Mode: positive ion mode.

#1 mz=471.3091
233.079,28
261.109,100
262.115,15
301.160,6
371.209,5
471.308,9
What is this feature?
Tentative composition C29H43O5+. Another ion of the same compound would help confirm this. Much of the strong signal is not assigned to this ion. tR 3.9 min.

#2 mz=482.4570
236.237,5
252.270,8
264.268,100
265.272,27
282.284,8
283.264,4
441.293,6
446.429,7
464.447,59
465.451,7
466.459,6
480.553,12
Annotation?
Neutral losses: H2O to 464.447. A weak lead: Cer 30:1;O2, C30H59NO3, [M+H]+. tR 8.8 min.

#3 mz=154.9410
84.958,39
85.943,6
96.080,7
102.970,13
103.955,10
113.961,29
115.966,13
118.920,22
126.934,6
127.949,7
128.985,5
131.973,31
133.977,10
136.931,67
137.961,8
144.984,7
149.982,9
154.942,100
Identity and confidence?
Likely inorganic or metal-containing ion. tR 11.1 min.

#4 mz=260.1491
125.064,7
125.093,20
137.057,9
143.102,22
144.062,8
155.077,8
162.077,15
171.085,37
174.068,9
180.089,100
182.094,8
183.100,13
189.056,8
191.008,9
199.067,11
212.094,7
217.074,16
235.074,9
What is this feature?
Tentative composition C12H22NO5+. This spectrum alone may not be enough to confirm it. Much of the strong signal is not assigned to this ion. tR 1.0 min.

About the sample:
Sample origin: Homo sapiens
Mass spectrometer: maXis
Preparation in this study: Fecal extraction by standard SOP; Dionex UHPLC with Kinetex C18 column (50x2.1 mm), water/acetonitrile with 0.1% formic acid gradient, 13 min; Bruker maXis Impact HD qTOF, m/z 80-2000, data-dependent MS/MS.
Run details: material: feces
Project: Danone fermentation study
